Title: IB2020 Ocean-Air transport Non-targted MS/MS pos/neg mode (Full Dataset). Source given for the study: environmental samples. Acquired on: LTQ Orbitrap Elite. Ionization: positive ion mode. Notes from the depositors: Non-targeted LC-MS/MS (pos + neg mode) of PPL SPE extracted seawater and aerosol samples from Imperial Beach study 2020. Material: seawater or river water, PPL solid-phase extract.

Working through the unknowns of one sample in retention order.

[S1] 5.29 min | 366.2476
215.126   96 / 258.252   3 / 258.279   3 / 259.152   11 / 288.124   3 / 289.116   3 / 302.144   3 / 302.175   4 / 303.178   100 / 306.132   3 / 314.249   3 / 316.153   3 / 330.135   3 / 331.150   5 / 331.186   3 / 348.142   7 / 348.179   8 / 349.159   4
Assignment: Tentative composition C17H36NO7+. Another ion of the same compound would help confirm this.

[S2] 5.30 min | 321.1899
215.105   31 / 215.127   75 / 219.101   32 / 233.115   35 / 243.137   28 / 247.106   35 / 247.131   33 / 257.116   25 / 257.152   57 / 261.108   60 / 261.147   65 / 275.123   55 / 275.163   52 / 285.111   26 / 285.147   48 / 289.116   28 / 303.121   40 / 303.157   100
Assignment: Ion formula C15H29O7+; adduct and structure open. Another ion of the same compound would help confirm this.

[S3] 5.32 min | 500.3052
89.059   5 C4H9O2+ / 133.085   6 C6H13O3+ / 183.100   3 / 201.111   100 C10H17O4+ / 245.137   23 C12H21O5+ / 289.163   21 / 333.188   6 / 465.264   2
Assignment: C22H46NO11+; most likely C22H42O11 as [M+NH4]+. No structure assigned.

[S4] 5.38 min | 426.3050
89.059   13 C4H9O2+ / 109.064   5 C7H9O+ / 125.095   34 C8H13O+ / 133.085   11 C6H13O3+ / 143.106   12 C8H15O2+ / 169.121   100 C10H17O2+ / 187.132   20 C10H19O3+ / 216.840   5 / 231.158   33 C12H23O4+ / 275.184   21 / 331.892   5 / 335.182   7 / 345.167   12 / 363.175   9 / 363.235   34 C18H35O7+ / 373.123   5 / 408.229   29 / 410.880   5
Assignment: C20H44NO8+; most likely C20H40O8 as [M+NH4]+. No structure assigned.

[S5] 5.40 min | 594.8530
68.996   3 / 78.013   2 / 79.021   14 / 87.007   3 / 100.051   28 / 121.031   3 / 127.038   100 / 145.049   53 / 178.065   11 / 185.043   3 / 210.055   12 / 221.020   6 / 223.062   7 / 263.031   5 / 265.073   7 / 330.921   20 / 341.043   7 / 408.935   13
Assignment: By mass alone: 145.049 C6H9O4+, 127.038 C6H7O3+.

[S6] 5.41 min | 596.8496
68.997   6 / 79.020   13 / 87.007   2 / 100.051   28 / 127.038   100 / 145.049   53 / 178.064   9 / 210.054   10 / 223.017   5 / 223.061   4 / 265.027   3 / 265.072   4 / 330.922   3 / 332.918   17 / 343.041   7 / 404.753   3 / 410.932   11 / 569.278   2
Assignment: By mass alone: 145.049 C6H9O4+, 127.038 C6H7O3+.

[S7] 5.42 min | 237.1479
149.096   4 C10H13O+ / 159.116   10 C12H15+ / 161.095   5 C11H13O+ / 163.074   5 C10H11O2+ / 163.111   3 C11H15O+ / 177.090   5 C11H13O2+ / 177.127   8 C12H17O+ / 179.105   10 C11H15O2+ / 181.085   8 C10H13O3+ / 191.105   6 C12H15O2+ / 191.143   4 / 201.127   4 C14H17O+ / 209.097   5 / 209.116   3 C12H17O3+ / 209.131   5 / 219.101   7 / 219.136   27 C14H19O2+ / 237.148   100 C14H21O3+ (precursor)
Assignment: Ion formula C14H21O3+; adduct and structure open. A better scan would help confirm this.

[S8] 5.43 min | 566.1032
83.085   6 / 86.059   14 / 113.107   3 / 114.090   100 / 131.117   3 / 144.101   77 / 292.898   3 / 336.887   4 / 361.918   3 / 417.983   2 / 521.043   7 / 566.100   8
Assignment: By mass alone: 144.101 C7H14NO2+, 114.090 C6H12NO+, 86.059 C4H8NO+, 83.085 C6H11+.

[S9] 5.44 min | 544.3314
89.059   8 C4H9O2+ / 133.085   7 C6H13O3+ / 201.111   100 C10H17O4+ / 245.136   26 C12H21O5+ / 289.163   21 C14H25O6+ / 315.177   3 / 333.189   6
Assignment: Tentatively O=C(CCCCCCC(=O)OCCOCCOCCOCCO)OCCOCCOCCOCCO (C24H46O12, [M+NH4]+). Class: Fatty Acyls.
Ranked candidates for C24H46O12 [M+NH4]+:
O=C(CCCCCCC(=O)OCCOCCOCCOCCO)OCCOCCOCCOCCO: 0.60
not listed: 0.40

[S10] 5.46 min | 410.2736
195.122   2 / 215.126   100 C11H19O4+ / 259.152   18 / 303.178   10 / 347.204   36 C17H31O7+
Assignment: C19H40NO8+; most likely C19H36O8 as [M+NH4]+. No structure assigned.

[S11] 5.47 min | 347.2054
89.059   4 C4H9O2+ / 97.100   4 C7H13+ / 99.043   2 / 125.095   8 C8H13O+ / 189.111   4 C9H17O4+ / 197.116   17 C11H17O3+ / 215.126   100 C11H19O4+ / 241.140   2 / 259.152   36 C13H23O5+ / 301.141   2 / 303.178   12 C15H27O6+ / 329.136   3 / 347.202   7 C17H31O7+ (precursor)
Assignment: C17H31O7+; most likely C17H30O7 as [M+H]+. No structure assigned.
Ranked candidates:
1,4,7,10,13-pentaoxacyclodocosane-14,22-dione, O=C1CCCCCCCC(=O)OCCOCCOCCOCCO1 as [M+H]+: 0.48
bis[2-(2-hydroxyethoxy)ethyl] nonanedioate, O=C(CCCCCCCC(=O)OCCOCCO)OCCOCCO as [M+H-H2O]+: 0.10
not listed: 0.42

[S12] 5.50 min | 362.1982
110.059   4 / 176.095   5 / 192.068   8 C7H14NO3S+ / 210.079   4 / 210.891   3 / 259.152   4 / 260.155   5 / 280.189   9 C16H26NO3+ / 284.323   3 / 285.121   17 / 298.199   100 C16H28NO4+ / 302.173   5 / 312.312   3 / 316.156   8 C15H26NO4S+ / 317.148   10 / 344.150   10 / 344.188   20 C17H30NO4S+ / 362.197   40 C17H32NO5S+ (precursor)
Assignment: Tentative composition C17H32NO5S+. A better scan would help confirm this.

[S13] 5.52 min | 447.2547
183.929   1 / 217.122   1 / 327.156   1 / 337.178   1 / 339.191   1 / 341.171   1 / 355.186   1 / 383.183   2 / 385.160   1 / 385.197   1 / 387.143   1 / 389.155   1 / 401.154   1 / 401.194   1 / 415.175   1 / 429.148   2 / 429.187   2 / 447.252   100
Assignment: Ion formula C20H40NaO9+; adduct and structure open. Another ion of the same compound would help confirm this.

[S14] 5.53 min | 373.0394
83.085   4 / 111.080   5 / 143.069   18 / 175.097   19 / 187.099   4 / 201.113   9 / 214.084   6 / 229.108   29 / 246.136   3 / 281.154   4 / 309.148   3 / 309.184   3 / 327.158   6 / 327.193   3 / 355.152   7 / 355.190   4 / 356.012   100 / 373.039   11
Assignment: Neutral losses: NH3 to 356.012. Formula candidates: C12H19N2NaO4PS2+ (score 0.97, explains 57%). Top candidate: [M+Na]+ of C12H19N2O4PS2. Assuming C12H19N2NaO4PS2+: fragment formulas: 356.012 C12H16NNaO4PS2+, 111.080 C7H11O+.

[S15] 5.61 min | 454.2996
133.085   2 / 215.126   100 C11H19O4+ / 216.130   2 / 239.148   2 / 259.152   17 / 303.178   14 / 347.204   5 / 391.230   13 C19H35O8+
Assignment: C21H44NO9+; most likely C21H40O9 as [M+NH4]+. No structure assigned.

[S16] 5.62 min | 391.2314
89.059   4 C4H9O2+ / 97.100   3 / 99.043   3 / 125.095   8 C8H13O+ / 149.022   10 C8H5O3+ / 189.111   4 / 197.116   12 C11H17O3+ / 215.126   100 C11H19O4+ / 241.140   5 / 259.152   41 C13H23O5+ / 303.179   15 C15H27O6+ / 309.146   3 / 313.141   3 / 327.157   4 / 345.167   5 / 347.143   3 / 373.160   7 / 373.197   3
Assignment: C19H35O8+; most likely C19H34O8 as [M+H]+. No structure assigned.
Ranked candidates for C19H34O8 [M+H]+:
O=C1CCCCCCCC(=O)OCCOCCOCCOCCOCCO1 (in silico): 0.19
not listed: 0.81

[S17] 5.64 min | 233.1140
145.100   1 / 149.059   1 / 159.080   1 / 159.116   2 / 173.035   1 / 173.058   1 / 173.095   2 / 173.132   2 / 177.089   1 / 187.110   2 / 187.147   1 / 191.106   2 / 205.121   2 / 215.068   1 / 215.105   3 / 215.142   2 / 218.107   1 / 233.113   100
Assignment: Tentative composition C12H18NaO3+. This spectrum alone may not be enough to confirm it.

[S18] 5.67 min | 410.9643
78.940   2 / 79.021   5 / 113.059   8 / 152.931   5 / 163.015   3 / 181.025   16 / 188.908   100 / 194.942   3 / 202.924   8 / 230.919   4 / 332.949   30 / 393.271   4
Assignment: Likely inorganic or metal-containing ion.

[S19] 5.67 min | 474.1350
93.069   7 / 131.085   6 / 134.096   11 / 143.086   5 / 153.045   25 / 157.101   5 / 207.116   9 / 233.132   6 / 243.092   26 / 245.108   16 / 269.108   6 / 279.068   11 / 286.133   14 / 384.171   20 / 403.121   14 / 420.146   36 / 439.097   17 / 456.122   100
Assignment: Neutral losses: H2O to 456.122, H2O + NH3 to 439.097. By mass alone: 134.096 C9H12N+, 131.085 C10H11+, 93.069 C7H9+.

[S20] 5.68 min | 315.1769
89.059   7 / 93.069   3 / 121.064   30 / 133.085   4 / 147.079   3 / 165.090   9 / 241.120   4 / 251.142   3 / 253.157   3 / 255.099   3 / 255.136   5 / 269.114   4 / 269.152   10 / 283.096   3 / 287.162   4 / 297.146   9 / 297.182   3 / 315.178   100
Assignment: By mass alone: 133.085 C6H13O3+, 121.064 C8H9O+, 93.069 C7H9+, 89.059 C4H9O2+. Often a marker: 89.059 (polyethylene glycol unit); isomers are possible.

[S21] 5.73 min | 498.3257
89.059   4 / 133.085   5 C6H13O3+ / 215.127   100 C11H19O4+ / 259.153   22 C13H23O5+ / 303.178   19 / 347.204   7 / 391.231   2 / 435.256   7 C21H39O9+
Assignment: C23H48NO10+; most likely C23H44O10 as [M+NH4]+. No structure assigned.

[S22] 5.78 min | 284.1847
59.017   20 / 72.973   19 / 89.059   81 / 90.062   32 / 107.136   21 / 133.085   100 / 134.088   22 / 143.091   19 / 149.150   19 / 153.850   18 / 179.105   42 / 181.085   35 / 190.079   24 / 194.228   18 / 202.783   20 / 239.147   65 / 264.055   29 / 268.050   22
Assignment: Ion formula C15H26NO4+; adduct and structure open.

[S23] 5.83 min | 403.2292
297.145   1 / 311.162   1 / 311.198   1 / 315.157   1 / 321.147   1 / 331.207   28 C15H32NaO6+ / 339.156   1 / 339.193   1 / 341.172   1 / 343.153   1 / 357.169   1 / 357.207   1 / 359.147   1 / 359.183   1 / 367.151   1 / 385.157   2 / 385.199   1 / 403.228   100 C18H36NaO8+ (precursor)
Assignment: Ion formula C18H36NaO8+; adduct and structure open. A better scan would help confirm this.

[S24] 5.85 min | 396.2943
89.059   11 C4H9O2+ / 121.101   9 C9H13+ / 133.085   10 C6H13O3+ / 139.111   50 C9H15O+ / 157.122   9 C9H17O2+ / 177.111   3 / 183.137   100 C11H19O2+ / 195.121   11 C8H19O5+ / 201.147   25 C11H21O3+ / 245.173   34 / 289.199   10 / 315.160   2 / 333.225   72 C17H33O6+ / 351.235   6 C17H35O7+ / 364.265   4 / 383.996   3 / 387.676   2
Assignment: C19H42NO7+; most likely C19H38O7 as [M+NH4]+. No structure assigned.

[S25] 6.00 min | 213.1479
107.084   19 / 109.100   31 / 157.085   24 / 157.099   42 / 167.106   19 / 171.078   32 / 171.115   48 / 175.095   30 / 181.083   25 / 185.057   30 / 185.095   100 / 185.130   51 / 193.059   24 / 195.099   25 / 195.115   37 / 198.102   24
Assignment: Ion formula C12H21O3+; adduct and structure open. A better scan would help confirm this.
